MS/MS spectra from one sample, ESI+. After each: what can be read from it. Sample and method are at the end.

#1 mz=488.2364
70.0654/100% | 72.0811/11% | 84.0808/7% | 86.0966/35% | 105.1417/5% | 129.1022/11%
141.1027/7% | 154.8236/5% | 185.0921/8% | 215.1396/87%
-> Best ion formula, uncertain: C20H34N5O9+. This scan alone may not settle the call. (p = 0.72). Observed at 0.7 min.
Peak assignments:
  m/z 215.1396 C10H19N2O3+
  m/z 185.0921 C8H13N2O3+
  m/z 141.1027 C7H13N2O+
  m/z 129.1022 C6H13N2O+
  m/z 86.0966 C5H12N+
  m/z 84.0808 C5H10N+
  m/z 72.0811 C4H10N+
  m/z 70.0654 C4H8N+

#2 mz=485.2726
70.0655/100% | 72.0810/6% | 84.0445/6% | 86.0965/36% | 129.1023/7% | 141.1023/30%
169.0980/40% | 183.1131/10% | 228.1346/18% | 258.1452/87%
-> Likely formula C21H36N6O7 ([M+H]+, ion C21H37N6O7+). (p = 0.82). Observed at 0.7 min.
Peak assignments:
  m/z 258.1452 C11H20N3O4+
  m/z 228.1346 C10H18N3O3+
  m/z 183.1131 C9H15N2O2+
  m/z 169.0980 C8H13N2O2+
  m/z 141.1023 C7H13N2O+
  m/z 129.1023 C6H13N2O+
  m/z 86.0965 C5H12N+
  m/z 84.0445 C4H6NO+
  m/z 72.0810 C4H10N+
  m/z 70.0655 C4H8N+

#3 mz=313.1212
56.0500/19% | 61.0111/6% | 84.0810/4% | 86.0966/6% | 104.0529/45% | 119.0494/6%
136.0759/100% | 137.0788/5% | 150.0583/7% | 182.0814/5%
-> Likely Methionyl-tyrosine, CSCCC(N)C(=O)NC(Cc1ccc(O)cc1)C(=O)O or a close isomer (C14H20N2O4S, [M+H]+). Likely class: Carboxylic acids and derivatives. (p = 0.74). Observed at 0.8 min.
Peak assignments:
  m/z 182.0814 C9H12NO3+
  m/z 150.0583 C5H12NO2S+
  m/z 136.0759 C8H10NO+
  m/z 119.0494 C8H7O+
  m/z 104.0529 C4H10NS+
  m/z 86.0966 C5H12N+
  m/z 84.0810 C5H10N+
  m/z 61.0111 C2H5S+
  m/z 56.0500 C3H6N+
Structure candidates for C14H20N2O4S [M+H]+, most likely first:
  Methionyl-tyrosine, CSCCC(N)C(=O)NC(Cc1ccc(O)cc1)C(=O)O: 74%
  Tyr-Met, CSCCC(NC(=O)C(N)Cc1ccc(O)cc1)C(=O)O: 3%
  not listed: 23%

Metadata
Organism: Mus musculus
MS platform: Q Exactive
Run details: method: reverse phase C18, positive ESI, Q Exactive; extract: methanol-water (1:1); material: stomach
Dataset: ABX 3D Mouse Plates 1-16
